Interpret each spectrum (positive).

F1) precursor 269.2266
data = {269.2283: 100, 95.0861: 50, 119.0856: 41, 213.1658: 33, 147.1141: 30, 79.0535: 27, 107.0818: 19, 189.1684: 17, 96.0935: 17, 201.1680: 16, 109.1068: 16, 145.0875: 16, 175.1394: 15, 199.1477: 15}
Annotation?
Fragments with one fitting formula: 119.0856 C9H11+, 79.0535 C6H7+. Elutes at 9.5 min.

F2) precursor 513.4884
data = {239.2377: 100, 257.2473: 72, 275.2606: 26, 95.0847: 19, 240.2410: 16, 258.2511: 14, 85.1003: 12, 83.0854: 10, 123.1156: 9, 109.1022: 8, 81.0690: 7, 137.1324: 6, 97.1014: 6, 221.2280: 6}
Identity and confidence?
Ion formula C32H65O4+; adduct and structure open. Elutes at 10.1 min.

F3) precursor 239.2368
data = {95.0845: (100, "C7H11+"), 85.1008: (95, "C6H13+"), 109.1019: (41, "C8H13+"), 123.1177: 30, 239.2376: (26, "C16H31O+ (precursor)"), 125.1269: 19, 81.0696: (19, "C6H9+"), 156.9903: 17, 99.1180: 16, 83.0819: 16, 97.0999: 16, 115.9609: 11, 96.0911: 10, 137.1333: 10}
Which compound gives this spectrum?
Likely formula C16H32O2 ([M+H-H2O]+, ion C16H31O+). This scan alone may not settle the call. Elutes at 10.1 min.
Candidates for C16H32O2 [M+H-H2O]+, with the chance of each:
42% Palmitic acid, CCCCCCCCCCCCCCCC(=O)O
3% 2,3-dimethyltetradecanoic acid, CCCCCCCCCCCC(C)C(C)C(=O)O
55% something else

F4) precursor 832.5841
data = {184.0723: (100, "C5H15NO4P+"), 832.5847: (28, "C48H83NO8P+ (precursor)"), 830.5579: 10, 146.9815: 10, 86.0953: (8, "C5H12N+"), 124.9986: 8, 828.5678: 8, 185.0750: 7, 829.5526: 5, 410.7671: 5, 647.4984: (4, "C36H72O7P+"), 343.1935: 4}
Annotation?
Likely formula C48H82NO8P ([M+H]+, ion C48H83NO8P+). This scan alone may not settle the call. Elutes at 9.7 min.

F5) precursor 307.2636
data = {307.2639: (100, "C20H35O2+ (precursor)"), 95.0849: (28, "C7H11+"), 109.1015: (19, "C8H13+"), 123.1157: (19, "C9H15+"), 151.1475: (14, "C11H19+"), 81.0692: (14, "C6H9+"), 223.1721: 13, 137.1320: (11, "C10H17+"), 97.1007: (9, "C7H13+"), 173.1350: 8, 195.1375: (6, "C12H19O2+"), 181.1220: (5, "C11H17O2+"), 163.1159: 4, 177.1288: 4}
Identity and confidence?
Likely formula C20H34O2 ([M+H]+, ion C20H35O2+). Elutes at 10.0 min.

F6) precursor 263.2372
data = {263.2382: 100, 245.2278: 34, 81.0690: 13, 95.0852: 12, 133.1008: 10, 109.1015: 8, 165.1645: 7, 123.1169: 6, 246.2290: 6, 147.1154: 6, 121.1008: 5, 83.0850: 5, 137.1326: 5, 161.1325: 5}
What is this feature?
Fragments with one fitting formula: 161.1325 C12H17+, 137.1326 C10H17+, 133.1008 C10H13+, 123.1169 C9H15+, 121.1008 C9H13+, 109.1015 C8H13+, 95.0852 C7H11+, 83.0850 C6H11+. Elutes at 9.6 min.

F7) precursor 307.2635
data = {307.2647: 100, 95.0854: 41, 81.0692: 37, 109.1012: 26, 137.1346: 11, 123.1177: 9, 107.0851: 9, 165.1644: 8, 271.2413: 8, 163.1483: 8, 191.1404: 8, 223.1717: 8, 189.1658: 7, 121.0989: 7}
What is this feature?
Neutral losses: 2 H2O to 271.2413. Ranked ion formulas (unconfirmed): C20H35O2+ (53% of fragment height). The first would be C20H34O2 as [M+H]+. Under C20H35O2+: fragments: 271.2413 C20H31+, 165.1644 C12H21+, 163.1483 C12H19+, 109.1012 C8H13+, 107.0851 C8H11+, 95.0854 C7H11+, 81.0692 C6H9+. Elutes at 10.0 min.

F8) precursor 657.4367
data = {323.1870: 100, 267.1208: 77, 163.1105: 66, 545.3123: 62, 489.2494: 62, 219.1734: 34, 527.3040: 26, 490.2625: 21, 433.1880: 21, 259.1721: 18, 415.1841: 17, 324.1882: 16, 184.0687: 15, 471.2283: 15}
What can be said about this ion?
Ion formula C39H61O8+; adduct and structure open. This scan alone may not settle the call. Elutes at 9.9 min.

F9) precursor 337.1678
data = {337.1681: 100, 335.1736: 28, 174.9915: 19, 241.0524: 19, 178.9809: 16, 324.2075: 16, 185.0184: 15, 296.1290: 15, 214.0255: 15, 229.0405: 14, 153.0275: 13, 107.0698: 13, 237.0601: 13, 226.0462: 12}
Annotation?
Probably not a sample metabolite as such: nickel adduct ion, NiC18H31O2+. This scan alone may not settle the call. Elutes at 9.7 min.

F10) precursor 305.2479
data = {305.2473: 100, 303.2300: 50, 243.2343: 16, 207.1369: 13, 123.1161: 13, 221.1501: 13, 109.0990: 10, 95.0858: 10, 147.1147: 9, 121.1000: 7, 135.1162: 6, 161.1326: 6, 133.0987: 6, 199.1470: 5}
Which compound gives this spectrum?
Ion formula C20H33O2+; adduct and structure open. Elutes at 9.6 min.

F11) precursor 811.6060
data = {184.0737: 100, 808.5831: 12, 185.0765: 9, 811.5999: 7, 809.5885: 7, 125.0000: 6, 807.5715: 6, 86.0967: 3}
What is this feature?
Likely the lipid PC 38:4 (C46H84NO8P, [M+H]+). The selected precursor is its M+1 isotope peak. Elutes at 9.5 min.

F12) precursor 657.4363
data = {323.1850: (100, "C18H27O5+"), 267.1239: 87, 163.1119: (74, "C11H15O+"), 489.2491: (44, "C27H37O8+"), 545.3110: (38, "C31H45O8+"), 527.3030: 37, 259.1694: (34, "C17H23O2+"), 219.1730: (30, "C15H23O+"), 433.1864: (25, "C23H29O8+"), 471.2402: 22, 415.1726: 22, 490.2519: 21, 324.1886: 16, 149.0589: (14, "C9H9O2+")}
What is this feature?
Tentatively CC(C)(C)c1cc(CCC(=O)OCC(CO)(CO)COC(=O)CCc2cc(C(C)(C)C)c(O)c(C(C)(C)C)c2)cc(C(C)(C)C)c1O (C39H60O8, [M+H]+). Elutes at 9.9 min.
Candidates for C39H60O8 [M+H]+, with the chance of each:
59% CC(C)(C)c1cc(CCC(=O)OCC(CO)(CO)COC(=O)CCc2cc(C(C)(C)C)c(O)c(C(C)(C)C)c2)cc(C(C)(C)C)c1O
4% CC(C)(C)c1cc(CCC(=O)OCC(C)(COC(=O)CCc2cc(C(C)(C)C)c(O)c(C(C)(C)C)c2)C(O)O)cc(C(C)(C)C)c1O
37% something else

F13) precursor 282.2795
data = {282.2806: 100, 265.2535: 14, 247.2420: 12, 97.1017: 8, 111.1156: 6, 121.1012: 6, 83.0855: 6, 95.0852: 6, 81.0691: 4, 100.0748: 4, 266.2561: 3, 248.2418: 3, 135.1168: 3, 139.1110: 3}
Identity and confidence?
Neutral losses: NH3 to 265.2535, H2O + NH3 to 247.2420. Fragments with one fitting formula: 95.0852 C7H11+, 83.0855 C6H11+, 81.0691 C6H9+. Elutes at 9.5 min.

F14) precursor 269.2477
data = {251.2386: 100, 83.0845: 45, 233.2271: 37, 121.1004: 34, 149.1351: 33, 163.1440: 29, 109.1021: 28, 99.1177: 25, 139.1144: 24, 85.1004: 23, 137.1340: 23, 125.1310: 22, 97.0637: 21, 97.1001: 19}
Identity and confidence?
Best ion formula, uncertain: C17H33O2+. Elutes at 9.8 min.

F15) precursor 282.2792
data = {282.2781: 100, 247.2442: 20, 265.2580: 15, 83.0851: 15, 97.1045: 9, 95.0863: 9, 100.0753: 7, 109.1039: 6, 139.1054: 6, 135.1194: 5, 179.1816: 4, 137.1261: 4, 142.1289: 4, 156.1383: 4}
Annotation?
Ion formula C18H36NO+; adduct and structure open. Elutes at 9.4 min.

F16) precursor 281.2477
data = {263.2375: (100, "C18H31O+ (H2O lost)"), 245.2268: (63, "C18H29+ (2 H2O lost)"), 97.1011: (62, "C7H13+"), 83.0850: (47, "C6H11+"), 111.1169: (39, "C8H15+"), 281.2486: (26, "C18H33O2+ (precursor)"), 95.0845: (22, "C7H11+"), 109.1016: (20, "C8H13+"), 81.0689: (18, "C6H9+"), 147.1180: 18, 125.1328: (18, "C9H17+"), 133.0995: 18, 264.2412: 18, 149.1327: (17, "C11H17+")}
What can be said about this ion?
Likely formula C18H32O2 ([M+H]+, ion C18H33O2+). Elutes at 9.6 min.

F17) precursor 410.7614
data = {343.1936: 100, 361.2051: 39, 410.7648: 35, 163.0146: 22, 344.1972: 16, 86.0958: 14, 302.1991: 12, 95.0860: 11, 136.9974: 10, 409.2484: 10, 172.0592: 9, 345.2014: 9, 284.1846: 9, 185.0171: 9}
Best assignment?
Fragments with one fitting formula: 95.0860 C7H11+, 86.0958 C5H12N+. Elutes at 9.8 min.

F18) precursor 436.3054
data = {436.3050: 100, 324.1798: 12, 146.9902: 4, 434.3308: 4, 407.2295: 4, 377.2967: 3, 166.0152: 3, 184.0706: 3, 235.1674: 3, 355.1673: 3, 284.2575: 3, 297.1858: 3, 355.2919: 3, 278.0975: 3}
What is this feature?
Best ion formula, uncertain: C25H42NO5+. Elutes at 9.8 min.

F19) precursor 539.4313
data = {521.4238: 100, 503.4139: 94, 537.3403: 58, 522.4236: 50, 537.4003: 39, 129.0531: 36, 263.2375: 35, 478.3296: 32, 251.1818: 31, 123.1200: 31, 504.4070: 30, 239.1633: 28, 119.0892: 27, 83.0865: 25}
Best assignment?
Best ion formula, uncertain: C32H59O6+. This scan alone may not settle the call. Some main peaks are unassigned, so the spectrum may be mixed. Elutes at 10.0 min.

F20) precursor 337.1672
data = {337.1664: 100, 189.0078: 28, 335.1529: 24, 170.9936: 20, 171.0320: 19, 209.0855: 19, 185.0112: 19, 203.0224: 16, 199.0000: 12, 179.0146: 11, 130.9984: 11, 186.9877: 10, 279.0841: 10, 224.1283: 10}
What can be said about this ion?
Probably not a sample metabolite as such: nickel adduct ion, NiC18H31O2+. This scan alone may not settle the call. Elutes at 9.7 min.

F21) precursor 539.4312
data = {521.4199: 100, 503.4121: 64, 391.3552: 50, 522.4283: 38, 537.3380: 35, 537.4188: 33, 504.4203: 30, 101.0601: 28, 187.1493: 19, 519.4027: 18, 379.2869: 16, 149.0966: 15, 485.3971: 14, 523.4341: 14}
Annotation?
Best ion formula, uncertain: C32H59O6+. Elutes at 10.0 min.

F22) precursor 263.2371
data = {263.2375: (100, "C18H31O+ (precursor)"), 245.2269: (41, "C18H29+ (H2O lost)"), 109.1021: 13, 123.1176: (12, "C9H15+"), 133.1012: (12, "C10H13+"), 95.0845: (10, "C7H11+"), 246.2268: 9, 147.1145: 8, 93.0704: (8, "C7H9+"), 165.1670: 8, 81.0713: 6, 119.0827: 6, 137.1293: 5, 135.1165: (5, "C10H15+")}
Identity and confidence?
Ion formula C18H31O+; adduct and structure open. This scan alone may not settle the call. Elutes at 9.6 min.

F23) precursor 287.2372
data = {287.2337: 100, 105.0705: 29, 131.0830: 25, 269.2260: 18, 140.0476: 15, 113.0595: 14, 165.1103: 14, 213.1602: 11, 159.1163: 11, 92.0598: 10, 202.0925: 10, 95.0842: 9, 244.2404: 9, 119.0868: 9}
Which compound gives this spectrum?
Neutral losses: H2O to 269.2260. Fragments with one fitting formula: 159.1163 C12H15+. Elutes at 9.5 min.

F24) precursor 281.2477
data = {263.2375: (100, "C18H31O+ (H2O lost)"), 245.2269: (70, "C18H29+ (2 H2O lost)"), 97.1009: (57, "C7H13+"), 83.0855: (52, "C6H11+"), 111.1168: (39, "C8H15+"), 281.2480: (28, "C18H33O2+ (precursor)"), 95.0853: (22, "C7H11+"), 125.1320: (21, "C9H17+"), 264.2403: 20, 81.0689: (19, "C6H9+"), 121.1011: (18, "C9H13+"), 161.1326: 18, 133.1009: (17, "C10H13+"), 175.1491: 16}
Annotation?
Likely formula C18H32O2 ([M+H]+, ion C18H33O2+). Elutes at 9.6 min.

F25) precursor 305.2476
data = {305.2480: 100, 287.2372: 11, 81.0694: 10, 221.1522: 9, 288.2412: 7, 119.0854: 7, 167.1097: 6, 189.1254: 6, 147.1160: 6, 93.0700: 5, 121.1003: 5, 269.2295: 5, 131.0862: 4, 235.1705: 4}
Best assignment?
Ion formula C20H33O2+; adduct and structure open. Elutes at 9.5 min.

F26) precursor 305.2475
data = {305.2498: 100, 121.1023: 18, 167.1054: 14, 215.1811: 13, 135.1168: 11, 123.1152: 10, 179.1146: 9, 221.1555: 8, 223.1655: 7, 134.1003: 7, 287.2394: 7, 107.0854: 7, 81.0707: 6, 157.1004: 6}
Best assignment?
Fragments with one fitting formula: 135.1168 C10H15+, 107.0854 C8H11+. Elutes at 9.5 min.

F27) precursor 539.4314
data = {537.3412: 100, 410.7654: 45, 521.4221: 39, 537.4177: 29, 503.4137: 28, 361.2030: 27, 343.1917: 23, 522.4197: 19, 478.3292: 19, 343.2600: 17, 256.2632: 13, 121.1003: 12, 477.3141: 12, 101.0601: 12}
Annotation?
Best ion formula, uncertain: C32H59O6+. This scan alone may not settle the call. Some main peaks are unassigned, so the spectrum may be mixed. Elutes at 10.1 min.

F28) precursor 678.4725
data = {184.0736: (100, "C5H15NO4P+"), 678.4694: (87, "C35H69NO9P+ (precursor)"), 399.7775: 7, 185.0756: 5, 408.7844: 5, 319.1945: 4, 86.0953: 4, 410.7715: 4, 478.3257: 4, 398.7520: 3, 352.1845: 3, 125.0000: 3}
Annotation?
Likely formula C35H68NO9P ([M+H]+, ion C35H69NO9P+). This scan alone may not settle the call. Elutes at 9.7 min.

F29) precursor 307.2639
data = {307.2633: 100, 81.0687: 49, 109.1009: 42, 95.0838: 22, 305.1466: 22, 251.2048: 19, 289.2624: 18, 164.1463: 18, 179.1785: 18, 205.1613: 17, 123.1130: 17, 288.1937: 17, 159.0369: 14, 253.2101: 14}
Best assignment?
Best ion formula, uncertain: C20H35O2+. Some main peaks are unassigned, so the spectrum may be mixed. Elutes at 10.0 min.

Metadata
Organism or sample type: Homo sapiens
Mass spectrometer: maXis 4G
Preparation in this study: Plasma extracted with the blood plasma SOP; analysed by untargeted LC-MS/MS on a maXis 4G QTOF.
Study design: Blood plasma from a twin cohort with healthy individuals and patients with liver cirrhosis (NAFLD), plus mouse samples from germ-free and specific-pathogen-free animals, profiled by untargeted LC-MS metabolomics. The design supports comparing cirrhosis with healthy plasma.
Material: blood plasma
Clinical group: liver cirrhosis
Dataset: Nobel twin study blood plasma
